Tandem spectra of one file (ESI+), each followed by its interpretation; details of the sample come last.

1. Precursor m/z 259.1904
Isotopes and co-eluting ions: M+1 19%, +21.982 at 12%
1. 129.0549 999 C6H9O3+
2. 111.0442 584 C6H7O2+
3. 82.7177 486
4. 248.4426 476
Result: The ion is C14H27O4+. (p = 0.99). RT = 5.6 min CE 30.
Structure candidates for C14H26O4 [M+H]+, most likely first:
  dibutyladipate, CCCCOC(=O)CCCCC(=O)OCCCC (0.13)
  Diisobutyl adipate, CC(C)COC(=O)CCCCC(=O)OCC(C)C (0.10)
  other (0.77)

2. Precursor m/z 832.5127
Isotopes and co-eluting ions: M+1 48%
1. 184.0733 999 C5H15NO4P+
2. 643.4736 408
3. 359.2596 226 C26H33N+•
4. 131.0857 159 C10H11+
5. 93.0698 134 C7H9+
6. 91.0543 130 C7H7+
7. 105.0698 124 C8H9+
8. 185.0764 119
9. 145.1017 112 C11H13+
10. 133.1015 97 C10H13+
Result: Tentative composition C46H75NO10P+. (p = 0.79). RT = 5.6 min CE 30.

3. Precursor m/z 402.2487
1. 88.1120 999 C5H14N+
2. 102.1276 576 C6H16N+
3. 74.0962 310 C4H12N+
4. 168.9979 245
5. 221.9438 233
6. 59.0604 219
Result: Tentative composition C20H36NO7+. This scan alone may not settle the call. (p = 0.71) The spectrum may be mixed. RT = 5.6 min CE 30.

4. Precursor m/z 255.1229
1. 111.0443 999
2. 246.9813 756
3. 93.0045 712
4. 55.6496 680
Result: Tentative composition C13H19O5+. This scan alone may not settle the call. Some main peaks are unassigned, so the spectrum may be mixed. The spectrum may be mixed. RT = 5.6 min CE 30.

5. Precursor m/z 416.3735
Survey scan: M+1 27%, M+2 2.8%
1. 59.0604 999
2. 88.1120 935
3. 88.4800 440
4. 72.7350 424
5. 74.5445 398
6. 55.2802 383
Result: Tentative composition C24H50NO4+. Some main peaks are unassigned, so the spectrum may be mixed. RT = 5.6 min CE 30.

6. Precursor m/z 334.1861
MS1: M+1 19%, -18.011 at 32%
1. 97.0648 999 C6H9O+
2. 101.0597 508 C5H9O2+
3. 115.0757 460 C6H11O2+
4. 113.0596 418 C6H9O2+
5. 109.0640 288 C7H9O+
6. 123.0810 287 C8H11O+
7. 295.0433 268
8. 224.0808 262
9. 99.0444 250 C5H7O2+
Result: Ion C15H28NO7+, likely [M+NH4]+ of C15H24O7; structure open. (p = 0.78). RT = 5.6 min CE 30.

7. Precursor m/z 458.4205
1. 88.1119 999 C5H14N+
2. 102.1278 105 C6H16N+
3. 51.2319 76
4. 74.6427 76
5. 130.4162 68
6. 90.3018 65
Result: Tentative composition C27H56NO4+. (p = 0.54) The spectrum may be mixed. RT = 5.6 min CE 30.

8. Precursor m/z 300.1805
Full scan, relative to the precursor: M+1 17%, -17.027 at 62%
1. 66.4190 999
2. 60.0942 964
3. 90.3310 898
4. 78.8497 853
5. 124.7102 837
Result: Tentative composition C15H26NO5+. Another ion of the same compound would help confirm this. Some main peaks are unassigned, so the spectrum may be mixed. RT = 5.6 min CE 30.

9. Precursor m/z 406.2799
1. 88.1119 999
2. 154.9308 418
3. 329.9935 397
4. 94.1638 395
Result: Tentative composition C20H40NO7+. Another ion of the same compound would help confirm this. Some main peaks are unassigned, so the spectrum may be mixed. The spectrum may be mixed. RT = 5.6 min CE 30.

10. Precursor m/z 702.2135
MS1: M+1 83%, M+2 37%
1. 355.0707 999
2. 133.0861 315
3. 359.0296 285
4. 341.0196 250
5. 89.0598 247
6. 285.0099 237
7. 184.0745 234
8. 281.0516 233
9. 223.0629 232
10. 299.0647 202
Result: Low-mass fragments fit 133.0861 C6H13O3+, 89.0598 C4H9O2+. Commonly read as 133.0861 (polyethylene glycol unit), 89.0598 (polyethylene glycol unit), though other structures fit. RT = 5.6 min CE 30.

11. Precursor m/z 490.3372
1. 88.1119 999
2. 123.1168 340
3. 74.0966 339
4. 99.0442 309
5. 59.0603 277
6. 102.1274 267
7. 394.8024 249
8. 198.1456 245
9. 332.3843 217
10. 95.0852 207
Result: Low-mass fragments fit 123.1168 C9H15+, 102.1274 C6H16N+, 99.0442 C5H7O2+, 95.0852 C7H11+, 88.1119 C5H14N+, 74.0966 C4H12N+, 59.0603 C2H7N2+. The spectrum may be mixed. RT = 5.6 min CE 30.

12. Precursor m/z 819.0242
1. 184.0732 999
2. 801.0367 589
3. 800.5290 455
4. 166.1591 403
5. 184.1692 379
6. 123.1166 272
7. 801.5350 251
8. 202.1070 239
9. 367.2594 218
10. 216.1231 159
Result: Low-mass fragments fit 166.1591 C11H20N+, 123.1166 C9H15+. The spectrum may be mixed. RT = 5.6 min CE 30.

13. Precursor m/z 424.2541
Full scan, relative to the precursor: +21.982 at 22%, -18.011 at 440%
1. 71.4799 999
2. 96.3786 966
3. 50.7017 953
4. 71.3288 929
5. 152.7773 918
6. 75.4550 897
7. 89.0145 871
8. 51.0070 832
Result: Tentative composition C19H38NO9+. Another ion of the same compound would help confirm this. Some main peaks are unassigned, so the spectrum may be mixed. RT = 5.6 min CE 30.

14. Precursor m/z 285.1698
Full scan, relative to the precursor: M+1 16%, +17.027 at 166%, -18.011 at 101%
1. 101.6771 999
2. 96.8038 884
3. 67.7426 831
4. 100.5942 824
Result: Tentative composition C15H25O5+. Another ion of the same compound would help confirm this. Some main peaks are unassigned, so the spectrum may be mixed. RT = 5.6 min CE 30.

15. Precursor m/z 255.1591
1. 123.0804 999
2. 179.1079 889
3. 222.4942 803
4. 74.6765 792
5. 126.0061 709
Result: Tentative composition C14H23O4+. This scan alone may not settle the call. Some main peaks are unassigned, so the spectrum may be mixed. The spectrum may be mixed. RT = 5.6 min CE 30.

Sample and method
Source: Caenorhabditis elegans
Acquired on: Thermo Orbitrap ID-X Tribrid
Material: whole worms (day 1 adults)
Time: day 1 adult
Genotype: osm-8(dr170) mutant
Medium: NGM plates with OP50, 51 mM NaCl
Method: positive mode lipidomics, C18
Sample: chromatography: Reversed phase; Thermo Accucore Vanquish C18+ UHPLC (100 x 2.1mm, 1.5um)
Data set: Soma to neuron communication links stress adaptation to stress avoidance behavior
